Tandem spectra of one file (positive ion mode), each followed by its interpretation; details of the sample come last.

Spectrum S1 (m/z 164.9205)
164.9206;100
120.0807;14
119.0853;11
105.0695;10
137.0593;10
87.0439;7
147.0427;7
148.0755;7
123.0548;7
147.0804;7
No confident match or formula. Retention time: 39 s.

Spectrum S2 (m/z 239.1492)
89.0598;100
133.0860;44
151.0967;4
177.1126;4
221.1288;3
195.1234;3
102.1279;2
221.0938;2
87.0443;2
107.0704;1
Likely pentaethylene glycol, OCCOCCOCCOCCOCCO (C10H22O6, [M+H]+). Class: Organooxygen compounds. (p = 0.85). Retention time: 41 s.
Candidates for C10H22O6 [M+H]+, with the chance of each: 0.85 pentaethylene glycol, OCCOCCOCCOCCOCCO | 0.15 not listed
Peak formulas, by exact mass: 89.0598 C4H9O2+ (*CCOCCO) | 133.0860 C6H13O3+ (*CCOCCOCCO)

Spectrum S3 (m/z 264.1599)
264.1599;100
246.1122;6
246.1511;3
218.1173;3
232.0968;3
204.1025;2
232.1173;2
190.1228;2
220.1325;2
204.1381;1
Best ion formula, uncertain: C15H22NO3+. (p = 0.75). Retention time: 42 s.
Peak formulas, by exact mass: 190.1228 C12H16NO+ | 204.1025 C12H14NO2+ | 204.1381 C13H18NO+ | 218.1173 C13H16NO2+ | 220.1325 C13H18NO2+ | 264.1599 C15H22NO3+ (precursor)

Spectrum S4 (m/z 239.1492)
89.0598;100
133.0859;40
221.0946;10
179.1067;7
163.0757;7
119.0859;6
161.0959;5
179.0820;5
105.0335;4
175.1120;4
Formula candidates: C10H23O6+ (49% of fragment height). The first would be C10H22O6 as [M+H]+. Under C10H23O6+: assigned ions: 133.0859 C6H13O3+, 119.0859 C9H11+, 105.0335 C7H5O+, 89.0598 C4H9O2+. Retention time: 48 s.

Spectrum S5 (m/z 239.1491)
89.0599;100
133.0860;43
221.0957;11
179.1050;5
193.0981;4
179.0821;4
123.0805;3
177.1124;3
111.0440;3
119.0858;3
Low-mass fragments fit 133.0860 C6H13O3+, 89.0599 C4H9O2+. Possible markers: 133.0860 (polyethylene glycol unit), 89.0599 (polyethylene glycol unit). Formula candidates: C10H23O6+ (64% of fragment height). Retention time: 57 s.

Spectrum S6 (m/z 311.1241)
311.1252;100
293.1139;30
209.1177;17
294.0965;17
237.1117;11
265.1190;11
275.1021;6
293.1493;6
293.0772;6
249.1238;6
Likely formula C14H18N2O6 ([M+H]+, ion C14H19N2O6+). (p = 0.82). Retention time: 60 s.
Peak formulas, by exact mass: 209.1177 C12H17O3+ | 237.1117 C13H17O4+ | 249.1238 C13H17N2O3+ | 265.1190 C13H17N2O4+ | 275.1021 C14H15N2O4+ | 293.1139 C14H17N2O5+ | 311.1252 C14H19N2O6+ (precursor)

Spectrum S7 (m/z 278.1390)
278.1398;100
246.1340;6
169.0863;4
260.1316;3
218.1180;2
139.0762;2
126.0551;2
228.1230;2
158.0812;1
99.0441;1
Best ion formula, uncertain: C15H20NO4+. (p = 0.90). Retention time: 61 s.
Peak formulas, by exact mass: 99.0441 C5H7O2+ | 126.0551 C6H8NO2+ | 139.0762 C8H11O2+ | 158.0812 C7H12NO3+ | 169.0863 C9H13O3+ | 218.1180 C13H16NO2+ | 228.1230 C11H18NO4+ | 278.1398 C15H20NO4+ (precursor)

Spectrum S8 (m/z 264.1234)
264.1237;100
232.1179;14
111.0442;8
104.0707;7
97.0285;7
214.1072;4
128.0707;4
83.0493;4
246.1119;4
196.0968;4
Composition C14H18NO4+; not identified further. (p = 0.94). Retention time: 61 s.
Peak formulas, by exact mass: 83.0493 C5H7O+ | 97.0285 C5H5O2+ | 104.0707 C4H10NO2+ | 111.0442 C6H7O2+ | 128.0707 C6H10NO2+ | 196.0968 C10H14NO3+ | 214.1072 C10H16NO4+ | 246.1119 C14H16NO3+ | 264.1237 C14H18NO4+ (precursor)

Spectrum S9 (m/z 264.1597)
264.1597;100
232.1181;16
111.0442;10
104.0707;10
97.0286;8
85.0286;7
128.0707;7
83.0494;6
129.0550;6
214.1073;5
Composition C15H22NO3+; not identified further. (p = 1.00). Retention time: 61 s.
Peak formulas, by exact mass: 83.0494 C5H7O+ | 85.0286 C4H5O2+ | 97.0286 C5H5O2+ | 104.0707 C4H10NO2+ | 111.0442 C6H7O2+ | 128.0707 C6H10NO2+ | 129.0550 C6H9O3+ | 264.1597 C15H22NO3+ (precursor)

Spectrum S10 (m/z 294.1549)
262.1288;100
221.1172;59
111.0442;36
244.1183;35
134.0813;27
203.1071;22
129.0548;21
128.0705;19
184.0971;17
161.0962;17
Likely formula C12H23NO7 ([M+H]+, ion C12H24NO7+). (p = 0.76). Retention time: 62 s.
Peak formulas, by exact mass: 111.0442 C6H7O2+ | 128.0705 C6H10NO2+ | 129.0548 C6H9O3+ | 134.0813 C5H12NO3+ | 161.0962 C11H13O+ | 184.0971 C9H14NO3+ | 244.1183 C11H18NO5+ | 262.1288 C11H20NO6+

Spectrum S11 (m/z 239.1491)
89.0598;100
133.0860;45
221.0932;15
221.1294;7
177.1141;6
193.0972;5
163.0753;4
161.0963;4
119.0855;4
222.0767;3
Formula candidates: C10H23O6+ (48% of fragment height). The first would be C10H22O6 as [M+H]+. Under C10H23O6+: fragments: 133.0860 C6H13O3+, 89.0598 C4H9O2+. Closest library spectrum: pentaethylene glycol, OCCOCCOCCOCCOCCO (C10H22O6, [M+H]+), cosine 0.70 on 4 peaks; too weak to name it. Retention time: 63 s.

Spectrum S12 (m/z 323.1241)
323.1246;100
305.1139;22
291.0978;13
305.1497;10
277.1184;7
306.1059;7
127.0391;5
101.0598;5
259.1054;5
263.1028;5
Best ion formula, uncertain: C15H19N2O6+. (p = 0.86). Retention time: 63 s.
Peak formulas, by exact mass: 101.0598 C5H9O2+ | 127.0391 C6H7O3+ | 259.1054 C11H17NO6+• | 263.1028 C13H15N2O4+ | 277.1184 C14H17N2O4+ | 291.0978 C14H15N2O5+ | 305.1139 C15H17N2O5+ | 323.1246 C15H19N2O6+ (precursor)

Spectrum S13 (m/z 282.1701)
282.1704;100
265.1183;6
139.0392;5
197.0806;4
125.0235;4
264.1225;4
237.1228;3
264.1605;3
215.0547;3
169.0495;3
Best ion formula, uncertain: C15H24NO4+. (p = 0.84). Retention time: 65 s.
Peak formulas, by exact mass: 125.0235 C6H5O3+ | 139.0392 C7H7O3+ | 169.0495 C8H9O4+ | 197.0806 C10H13O4+ | 264.1605 C15H22NO3+ | 282.1704 C15H24NO4+ (precursor)

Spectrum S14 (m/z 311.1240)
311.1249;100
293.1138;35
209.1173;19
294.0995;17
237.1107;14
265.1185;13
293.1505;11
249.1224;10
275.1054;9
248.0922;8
Likely formula C14H18N2O6 ([M+H]+, ion C14H19N2O6+). (p = 0.84). Retention time: 66 s.
Peak formulas, by exact mass: 209.1173 C12H17O3+ | 248.0922 C13H14NO4+ | 265.1185 C13H17N2O4+ | 293.1138 C14H17N2O5+ | 311.1249 C14H19N2O6+ (precursor)

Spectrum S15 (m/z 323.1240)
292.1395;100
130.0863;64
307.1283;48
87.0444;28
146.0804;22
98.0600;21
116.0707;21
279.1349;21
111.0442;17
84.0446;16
Composition C15H19N2O6+; not identified further. A better scan would help confirm this. (p = 0.97). Retention time: 66 s.
Peak formulas, by exact mass: 84.0446 C4H6NO+ | 87.0444 C4H7O2+ | 98.0600 C5H8NO+ | 111.0442 C6H7O2+ | 116.0707 C5H10NO2+ | 130.0863 C6H12NO2+ | 146.0804 C6H12NO3+ | 279.1349 C14H19N2O4+

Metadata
Source given for the study: Ocean Environmental Samples
MS platform: Q Exactive
Study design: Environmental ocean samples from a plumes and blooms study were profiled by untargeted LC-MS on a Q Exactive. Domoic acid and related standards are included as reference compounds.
Method: Q Exactive LC-MS
Title: 220420 PlumesBlooms EnvMetabOrbi
